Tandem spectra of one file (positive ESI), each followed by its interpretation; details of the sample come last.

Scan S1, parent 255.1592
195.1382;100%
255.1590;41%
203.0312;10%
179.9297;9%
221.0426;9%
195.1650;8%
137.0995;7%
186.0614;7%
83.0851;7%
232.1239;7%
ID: Likely formula C14H22O4 ([M+H]+, ion C14H23O4+). This scan alone may not settle the call. Estimated probability 0.85. It comes off at 4.3 min.
Peaks:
83.0851: C6H11+
195.1382: C12H19O2+ (loss of C2H4O2)
255.1590: C14H23O4+ precursor

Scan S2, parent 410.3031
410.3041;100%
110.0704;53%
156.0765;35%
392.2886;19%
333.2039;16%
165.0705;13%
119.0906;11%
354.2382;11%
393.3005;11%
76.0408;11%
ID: Ion formula probably C22H40N3O4+. Estimated probability 0.61. It comes off at 4.3 min.
Peaks:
76.0408: C2H6NO2+
110.0704: C5H8N3+
156.0765: C6H10N3O2+
165.0705: C13H9+
354.2382: C18H32N3O4+ (loss of C4H8)
392.2886: C22H38N3O3+ (loss of H2O)
410.3041: C22H40N3O4+ precursor
Chance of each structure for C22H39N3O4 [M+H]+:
3-hydroxyhexadecanoyl histidine, CCCCCCCCCCCCCC(O)CC(=O)NC(Cc1cnc[nH]1)C(=O)O (in silico) 11%
CCCCCCCCCCCCCCC(O)C(=O)NC(Cc1cnc[nH]1)C(=O)O (in silico) 4%
something else 85%

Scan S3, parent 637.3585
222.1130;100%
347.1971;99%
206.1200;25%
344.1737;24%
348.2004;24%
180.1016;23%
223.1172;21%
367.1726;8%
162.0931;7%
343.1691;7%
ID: Ion formula probably C32H54NaO11+. This scan alone may not settle the call. Some main peaks are unassigned, so the spectrum may be mixed. It comes off at 4.3 min.

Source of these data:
Sample origin: Homo sapiens
Instrument: impact
Sample: extract: ethanol-water (9:1); time: day 2; method: C18 reverse phase, ESI positive, Maxis Impact HD; material: feces; clinical group: healthy
Study: Malawi Legume Study
